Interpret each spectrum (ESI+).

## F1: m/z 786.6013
86.098 34
125.000 34
146.985 22
173.129 19
183.998 17
184.074 999 C5H15NO4P+
185.077 46
260.138 16
260.214 19
342.198 19
344.165 17
371.303 19
429.203 22
461.097 18
547.310 18
548.222 16
597.043 18
783.508 31
783.587 18
784.474 18
784.528 24
786.597 326 C44H85NO8P+ precursor
What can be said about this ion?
Composition C44H85NO8P+; not identified further. Class: Glycerophospholipids. This scan alone may not settle the call. RT = 559 s

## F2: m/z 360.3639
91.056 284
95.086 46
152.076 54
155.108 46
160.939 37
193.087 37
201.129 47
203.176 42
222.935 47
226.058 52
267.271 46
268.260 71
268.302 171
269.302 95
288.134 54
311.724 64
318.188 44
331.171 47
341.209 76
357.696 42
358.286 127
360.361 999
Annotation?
Neutral losses: C3H9NO2 to 269.302. By mass alone: 95.086 C7H11+. No confident formula. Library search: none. RT = 560 s

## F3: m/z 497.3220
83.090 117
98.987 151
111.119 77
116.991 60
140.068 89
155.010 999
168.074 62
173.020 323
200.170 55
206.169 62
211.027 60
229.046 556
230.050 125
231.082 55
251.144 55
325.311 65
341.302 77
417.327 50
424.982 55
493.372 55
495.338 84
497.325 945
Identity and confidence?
Tentative composition C24H50O8P+. This scan alone may not settle the call. RT = 561 s

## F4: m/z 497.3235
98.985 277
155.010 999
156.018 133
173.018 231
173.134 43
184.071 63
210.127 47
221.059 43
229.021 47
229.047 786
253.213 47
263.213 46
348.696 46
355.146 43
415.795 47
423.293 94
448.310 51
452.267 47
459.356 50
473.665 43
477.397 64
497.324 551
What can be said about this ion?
Tentative composition C24H50O8P+. This scan alone may not settle the call. RT = 562 s

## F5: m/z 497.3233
83.086 89 C6H11+
98.985 238 H4O4P+
133.090 62
135.116 87
153.172 89
154.990 60 C6H4O3P+
155.011 999 C3H8O5P+
173.022 345 C3H10O6P+
184.068 60
187.020 64
217.067 58
229.046 705
282.301 89
311.135 58
326.310 78
341.307 67 C21H41O3+ (loss of C3H9O5P)
360.221 60
423.288 74 C21H44O6P+ (loss of C3H6O2)
493.432 60
494.382 67
495.349 125
497.323 846 C24H50O8P+ precursor
Identity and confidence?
Tentatively the lipid LPG O-18:1 (C24H49O8P, [M+H]+). RT = 563 s

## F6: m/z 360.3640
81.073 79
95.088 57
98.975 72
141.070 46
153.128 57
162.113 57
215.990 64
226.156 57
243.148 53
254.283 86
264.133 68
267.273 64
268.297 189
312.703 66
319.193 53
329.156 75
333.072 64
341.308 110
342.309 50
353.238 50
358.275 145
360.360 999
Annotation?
By mass alone: 153.128 C10H17O+, 141.070 C11H9+. No confident formula. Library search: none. RT = 563 s

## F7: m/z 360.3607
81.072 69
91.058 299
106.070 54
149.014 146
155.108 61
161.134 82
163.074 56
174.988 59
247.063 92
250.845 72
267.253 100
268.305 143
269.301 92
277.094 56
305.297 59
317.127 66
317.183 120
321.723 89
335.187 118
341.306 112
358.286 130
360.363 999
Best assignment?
Tentative composition C25H46N+. This scan alone may not settle the call. Much of the strong signal is not assigned to this ion. RT = 565 s

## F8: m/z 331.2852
83.087 192 C6H11+
85.103 125
95.088 215
109.101 180 C8H13+
111.117 122 C8H15+
123.118 97
150.140 87
163.157 82
223.034 75
239.138 70
239.237 964 C16H31O+ (loss of C3H8O3)
240.234 147
257.249 280 C16H33O2+ (loss of C3H6O2)
290.180 72
311.318 75
313.232 70
313.275 999 C19H37O3+ (loss of H2O)
314.283 285
319.073 80
321.164 75
322.090 72
329.180 97
What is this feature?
Ion C19H39O4+, likely [M+H]+ of C19H38O4; structure open. RT = 570 s

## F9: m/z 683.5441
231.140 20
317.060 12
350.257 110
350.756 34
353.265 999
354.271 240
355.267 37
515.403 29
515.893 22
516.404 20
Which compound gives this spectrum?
Composition C38H76NaO8+; not identified further. This scan alone may not settle the call. RT = 572 s

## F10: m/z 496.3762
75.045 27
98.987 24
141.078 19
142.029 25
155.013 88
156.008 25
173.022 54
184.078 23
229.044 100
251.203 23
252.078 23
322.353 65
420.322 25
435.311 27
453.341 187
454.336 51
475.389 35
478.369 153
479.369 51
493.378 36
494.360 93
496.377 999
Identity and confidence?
Tentative composition C25H55NO6P+. This scan alone may not settle the call. RT = 575 s

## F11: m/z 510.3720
101.062 24
106.067 25
133.101 24
135.117 35
142.027 999 C2H9NO4P+
143.030 63
147.120 113
175.149 75 C13H19+
215.174 33
235.244 41
273.256 28
338.335 27
353.718 33
369.350 184
370.351 65
373.272 27
383.294 25
501.367 24
507.392 24
508.265 44
508.417 55
508.548 24
What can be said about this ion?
Tentative composition C29H53NO4P+. This scan alone may not settle the call. RT = 575 s

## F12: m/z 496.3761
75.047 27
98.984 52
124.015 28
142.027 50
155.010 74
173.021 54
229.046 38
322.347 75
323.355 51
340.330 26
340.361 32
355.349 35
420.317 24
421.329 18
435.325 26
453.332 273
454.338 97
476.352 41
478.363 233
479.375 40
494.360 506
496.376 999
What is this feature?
Composition C25H55NO6P+; not identified further. RT = 576 s

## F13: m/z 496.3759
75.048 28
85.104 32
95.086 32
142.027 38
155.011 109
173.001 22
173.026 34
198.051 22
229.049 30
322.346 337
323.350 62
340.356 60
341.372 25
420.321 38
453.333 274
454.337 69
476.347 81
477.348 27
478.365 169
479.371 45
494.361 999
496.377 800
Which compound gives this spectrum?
Tentative composition C25H55NO6P+. This scan alone may not settle the call. RT = 577 s

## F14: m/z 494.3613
75.048 36
98.985 50 H4O4P+
124.018 24
155.011 59 C3H8O5P+
229.054 24
295.206 17
322.347 224 C22H44N+ (loss of C3H9O6P)
323.351 72
324.356 31
340.357 88 C22H46NO+ (loss of C3H7O5P)
341.360 24
355.361 23
453.334 113 C23H50O6P+ (loss of C2H3N)
454.338 30
475.372 19
476.347 62
477.364 16
478.363 69
479.374 20
491.361 31
492.398 17
494.362 999 C25H53NO6P+ precursor
Annotation?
Composition C25H53NO6P+; not identified further. This scan alone may not settle the call. RT = 578 s

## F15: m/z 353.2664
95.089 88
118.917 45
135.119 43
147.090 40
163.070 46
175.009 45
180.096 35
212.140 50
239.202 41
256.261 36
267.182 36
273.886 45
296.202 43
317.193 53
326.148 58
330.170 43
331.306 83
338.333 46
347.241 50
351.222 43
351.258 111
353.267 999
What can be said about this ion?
Composition C19H38NaO4+; not identified further. Another ion of the same compound would help confirm this. RT = 578 s

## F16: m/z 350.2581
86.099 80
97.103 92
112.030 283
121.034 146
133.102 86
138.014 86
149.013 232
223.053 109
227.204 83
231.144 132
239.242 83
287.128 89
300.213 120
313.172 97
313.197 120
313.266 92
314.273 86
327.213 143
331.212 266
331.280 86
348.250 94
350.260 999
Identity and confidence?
By mass alone: 133.102 C10H13+. No confident formula. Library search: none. RT = 578 s

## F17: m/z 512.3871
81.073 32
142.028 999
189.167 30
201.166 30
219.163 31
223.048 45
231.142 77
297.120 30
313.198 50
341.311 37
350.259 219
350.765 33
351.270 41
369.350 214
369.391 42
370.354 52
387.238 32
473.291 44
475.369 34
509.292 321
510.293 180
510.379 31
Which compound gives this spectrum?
Tentative composition C29H55NO4P+. This scan alone may not settle the call. RT = 579 s

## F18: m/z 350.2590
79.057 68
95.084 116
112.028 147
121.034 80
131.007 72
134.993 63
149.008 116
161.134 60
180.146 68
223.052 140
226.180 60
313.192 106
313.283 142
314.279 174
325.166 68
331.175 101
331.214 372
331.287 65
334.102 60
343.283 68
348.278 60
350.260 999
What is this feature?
No confident formula. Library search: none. RT = 579 s

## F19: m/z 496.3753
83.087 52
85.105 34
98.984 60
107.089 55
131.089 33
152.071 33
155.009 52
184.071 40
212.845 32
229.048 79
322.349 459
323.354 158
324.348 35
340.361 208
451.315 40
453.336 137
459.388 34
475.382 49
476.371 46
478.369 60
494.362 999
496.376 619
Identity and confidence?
Tentative composition C25H55NO6P+. This scan alone may not settle the call. RT = 580 s

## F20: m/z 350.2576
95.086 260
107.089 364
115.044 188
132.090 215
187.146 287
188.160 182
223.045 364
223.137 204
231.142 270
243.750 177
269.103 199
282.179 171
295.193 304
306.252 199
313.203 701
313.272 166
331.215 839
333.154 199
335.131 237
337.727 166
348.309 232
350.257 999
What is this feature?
By mass alone: 95.086 C7H11+. No confident formula. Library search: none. RT = 582 s

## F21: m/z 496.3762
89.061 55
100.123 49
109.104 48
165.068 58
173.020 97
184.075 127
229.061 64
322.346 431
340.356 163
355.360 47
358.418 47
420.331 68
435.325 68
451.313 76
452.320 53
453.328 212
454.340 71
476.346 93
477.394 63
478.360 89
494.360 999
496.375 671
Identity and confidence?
Tentative composition C25H55NO6P+. This scan alone may not settle the call. RT = 583 s

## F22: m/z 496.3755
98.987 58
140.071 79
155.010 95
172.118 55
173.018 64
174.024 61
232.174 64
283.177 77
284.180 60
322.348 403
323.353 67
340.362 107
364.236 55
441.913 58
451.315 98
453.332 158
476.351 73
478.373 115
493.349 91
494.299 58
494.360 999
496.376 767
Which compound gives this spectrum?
Tentative composition C25H55NO6P+. RT = 585 s

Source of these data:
Species: Mus musculus
Acquired on: maXis
Extract: ethanol-water (9:1)
Genotype: wild type
Time: 6 months
Method: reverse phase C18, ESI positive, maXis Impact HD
Antibiotics: none
Health: T1d, NASH driven HCC
Treatment: high-fat diet
Material: feces
Strain: C57Bl/6
Data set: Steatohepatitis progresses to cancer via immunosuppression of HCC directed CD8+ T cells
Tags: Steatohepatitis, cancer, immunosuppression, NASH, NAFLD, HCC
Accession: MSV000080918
